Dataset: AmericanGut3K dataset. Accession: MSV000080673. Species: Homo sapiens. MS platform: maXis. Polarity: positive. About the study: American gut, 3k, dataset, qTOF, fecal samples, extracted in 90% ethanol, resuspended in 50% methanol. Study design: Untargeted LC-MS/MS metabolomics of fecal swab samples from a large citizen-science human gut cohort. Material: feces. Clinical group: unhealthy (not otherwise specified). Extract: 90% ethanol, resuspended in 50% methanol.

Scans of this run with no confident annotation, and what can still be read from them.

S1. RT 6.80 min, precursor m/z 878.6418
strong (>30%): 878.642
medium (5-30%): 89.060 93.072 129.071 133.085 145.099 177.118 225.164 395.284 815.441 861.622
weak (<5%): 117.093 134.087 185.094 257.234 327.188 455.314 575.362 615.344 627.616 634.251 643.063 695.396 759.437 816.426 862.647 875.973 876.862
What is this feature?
Best ion formula, uncertain: C43H92NO16+. A better scan would help confirm this.

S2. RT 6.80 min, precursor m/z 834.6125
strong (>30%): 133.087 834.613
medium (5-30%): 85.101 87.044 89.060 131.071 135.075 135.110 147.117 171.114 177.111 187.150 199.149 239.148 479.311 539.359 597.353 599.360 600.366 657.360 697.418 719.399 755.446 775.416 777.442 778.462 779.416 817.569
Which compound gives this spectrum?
Best ion formula, uncertain: C41H88NO15+. A better scan would help confirm this.

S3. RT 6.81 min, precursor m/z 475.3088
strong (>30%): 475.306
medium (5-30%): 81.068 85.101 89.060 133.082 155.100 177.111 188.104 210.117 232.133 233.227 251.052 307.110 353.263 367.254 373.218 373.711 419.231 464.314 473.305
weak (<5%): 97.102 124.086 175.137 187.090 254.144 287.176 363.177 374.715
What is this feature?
Low-mass fragments fit 89.060 C4H9O2+, 85.101 C6H13+. Formula: undetermined. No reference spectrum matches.

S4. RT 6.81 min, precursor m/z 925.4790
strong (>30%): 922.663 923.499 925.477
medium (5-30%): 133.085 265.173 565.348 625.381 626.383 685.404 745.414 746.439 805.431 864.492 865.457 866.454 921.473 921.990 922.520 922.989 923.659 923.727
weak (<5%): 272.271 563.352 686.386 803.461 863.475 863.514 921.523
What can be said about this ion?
Best ion formula, uncertain: C45H74NaO18+. A better scan would help confirm this.

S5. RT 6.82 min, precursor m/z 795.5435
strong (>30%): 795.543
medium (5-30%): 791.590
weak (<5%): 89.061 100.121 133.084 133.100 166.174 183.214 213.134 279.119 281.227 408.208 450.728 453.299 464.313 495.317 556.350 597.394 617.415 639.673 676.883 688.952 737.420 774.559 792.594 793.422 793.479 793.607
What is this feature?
Best ion formula, uncertain: C39H80NaO14+. Another ion of the same compound would help confirm this.

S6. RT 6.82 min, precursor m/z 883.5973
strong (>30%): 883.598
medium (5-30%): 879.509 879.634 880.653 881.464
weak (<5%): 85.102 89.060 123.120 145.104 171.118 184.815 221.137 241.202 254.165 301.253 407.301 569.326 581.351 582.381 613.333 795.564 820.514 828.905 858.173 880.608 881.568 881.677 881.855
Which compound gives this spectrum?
Best ion formula, uncertain: C43H88NaO16+. Another ion of the same compound would help confirm this.

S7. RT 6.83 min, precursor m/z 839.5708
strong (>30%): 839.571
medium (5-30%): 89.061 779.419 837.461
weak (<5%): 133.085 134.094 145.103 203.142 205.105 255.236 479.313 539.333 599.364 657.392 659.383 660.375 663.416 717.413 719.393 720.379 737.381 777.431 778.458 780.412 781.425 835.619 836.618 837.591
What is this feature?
Best ion formula, uncertain: C41H84NaO15+. Another ion of the same compound would help confirm this.

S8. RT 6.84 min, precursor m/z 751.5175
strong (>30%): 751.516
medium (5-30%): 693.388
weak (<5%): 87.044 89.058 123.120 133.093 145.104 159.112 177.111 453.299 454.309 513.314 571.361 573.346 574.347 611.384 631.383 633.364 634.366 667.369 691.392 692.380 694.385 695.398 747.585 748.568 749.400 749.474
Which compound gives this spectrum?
Best ion formula, uncertain: C37H76NaO13+. Another ion of the same compound would help confirm this.

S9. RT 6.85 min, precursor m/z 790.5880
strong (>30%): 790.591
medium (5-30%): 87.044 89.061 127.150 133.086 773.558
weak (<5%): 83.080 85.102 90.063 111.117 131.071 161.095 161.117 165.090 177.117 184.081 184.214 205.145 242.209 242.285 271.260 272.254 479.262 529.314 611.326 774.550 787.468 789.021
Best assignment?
Composition C39H84NO14+; not identified further. A better scan would help confirm this.

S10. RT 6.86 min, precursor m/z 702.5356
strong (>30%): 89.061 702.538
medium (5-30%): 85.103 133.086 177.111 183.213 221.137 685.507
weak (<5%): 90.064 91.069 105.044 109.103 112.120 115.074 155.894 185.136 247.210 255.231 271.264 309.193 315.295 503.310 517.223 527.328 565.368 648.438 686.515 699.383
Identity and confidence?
Likely formula C35H72O12 ([M+NH4]+, ion C35H76NO12+). A better scan would help confirm this.
Chance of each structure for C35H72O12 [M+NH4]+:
CCCCCCCCCCCCCOCCOCCOCCOCCOCCOCCOCCOCCOCCOCCOCCO (0.13)
CC(C)CCCCCCCCCCOCCOCCOCCOCCOCCOCCOCCOCCOCCOCCOCCO (0.05)
none of these (0.82)
Assigned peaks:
133.086 = C6H13O3+
177.111 = C8H17O4+
221.137 = C10H21O5+
255.231 = C16H31O2+
271.264 = C17H35O2+
685.507 = C35H73O12+ (NH3 lost)
702.538 = C35H76NO12+ (precursor)

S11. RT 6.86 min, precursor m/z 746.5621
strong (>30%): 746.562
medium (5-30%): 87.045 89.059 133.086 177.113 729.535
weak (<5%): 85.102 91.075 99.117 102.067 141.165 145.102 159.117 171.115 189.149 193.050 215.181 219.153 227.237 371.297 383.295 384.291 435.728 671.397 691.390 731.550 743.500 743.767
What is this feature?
Likely formula C37H76O13 ([M+NH4]+, ion C37H80NO13+).
Chance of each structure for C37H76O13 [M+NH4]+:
CCCCCCCCCCCCCOCCOCCOCCOCCOCCOCCOCCOCCOCCOCCOCCOCCO (0.29)
none of these (0.71)
Assigned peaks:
87.045 = C4H7O2+
89.059 = C4H9O2+
91.075 = C4H11O2+
99.117 = C7H15+
133.086 = C6H13O3+
145.102 = C11H13+
159.117 = C12H15+
193.050 = C10H9O4+
227.237 = C15H31O+
383.295 = C26H39O2+
384.291 = C25H38NO2+
729.535 = C37H77O13+ (NH3 lost)
746.562 = C37H80NO13+ (precursor)

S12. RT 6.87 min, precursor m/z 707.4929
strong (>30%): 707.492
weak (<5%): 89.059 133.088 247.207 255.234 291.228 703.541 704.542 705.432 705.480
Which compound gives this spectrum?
Best ion formula, uncertain: C35H72NaO12+. Another ion of the same compound would help confirm this.

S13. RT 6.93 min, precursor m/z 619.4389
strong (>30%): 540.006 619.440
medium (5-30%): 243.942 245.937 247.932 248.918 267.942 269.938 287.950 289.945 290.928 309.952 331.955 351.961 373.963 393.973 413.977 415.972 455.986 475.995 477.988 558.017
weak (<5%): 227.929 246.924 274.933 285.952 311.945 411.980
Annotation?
Best ion formula, uncertain: C31H64NaO10+. Another ion of the same compound would help confirm this. Some main peaks are unassigned, so the spectrum may be mixed.

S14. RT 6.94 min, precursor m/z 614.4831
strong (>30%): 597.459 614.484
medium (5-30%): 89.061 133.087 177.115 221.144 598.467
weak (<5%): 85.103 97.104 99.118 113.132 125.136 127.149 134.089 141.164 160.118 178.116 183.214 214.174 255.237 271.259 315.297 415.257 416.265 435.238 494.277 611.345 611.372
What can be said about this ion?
Best ion formula, uncertain: C31H68NO10+. A better scan would help confirm this.
Assigned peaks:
99.118 = C7H15+
113.132 = C8H17+
133.087 = C6H13O3+
141.164 = C10H21+
177.115 = C11H15NO+•
597.459 = C31H65O10+ (NH3 lost)
614.484 = C31H68NO10+ (precursor)

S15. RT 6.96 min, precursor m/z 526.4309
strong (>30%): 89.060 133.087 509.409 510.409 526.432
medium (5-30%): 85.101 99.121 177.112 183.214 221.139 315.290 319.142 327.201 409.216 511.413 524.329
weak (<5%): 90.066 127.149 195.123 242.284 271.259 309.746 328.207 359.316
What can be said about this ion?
Best ion formula, uncertain: C27H60NO8+. Another ion of the same compound would help confirm this.

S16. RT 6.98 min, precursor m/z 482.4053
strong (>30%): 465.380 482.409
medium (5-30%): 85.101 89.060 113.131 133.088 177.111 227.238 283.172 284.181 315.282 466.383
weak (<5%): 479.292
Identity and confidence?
Best ion formula, uncertain: C25H56NO7+. The call may need more than this one scan.
Assigned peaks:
85.101 = C6H13+
465.380 = C25H53O7+ (NH3 lost)
482.409 = C25H56NO7+ (precursor)

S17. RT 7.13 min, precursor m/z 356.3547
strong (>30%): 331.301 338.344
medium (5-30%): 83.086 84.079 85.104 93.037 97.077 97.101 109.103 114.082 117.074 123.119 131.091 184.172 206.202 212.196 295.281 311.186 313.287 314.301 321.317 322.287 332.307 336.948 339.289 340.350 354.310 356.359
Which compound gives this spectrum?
Composition C22H46NO2+; not identified further. A better scan would help confirm this.

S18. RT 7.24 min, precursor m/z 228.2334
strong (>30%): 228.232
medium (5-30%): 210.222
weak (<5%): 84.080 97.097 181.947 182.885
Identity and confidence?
A weak lead: SPB 14:1;O, C14H29NO, [M+H]+. A better scan would help confirm this.
Assigned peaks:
84.080 = C5H10N+
210.222 = C14H28N+ (H2O lost)
228.232 = C14H30NO+ (precursor)

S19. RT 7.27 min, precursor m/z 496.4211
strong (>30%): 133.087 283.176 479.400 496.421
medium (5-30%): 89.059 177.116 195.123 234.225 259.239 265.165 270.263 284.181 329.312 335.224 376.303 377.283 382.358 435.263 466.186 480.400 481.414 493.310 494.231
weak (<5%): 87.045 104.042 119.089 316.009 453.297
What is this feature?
Likely formula C26H54O7 ([M+NH4]+, ion C26H58NO7+).
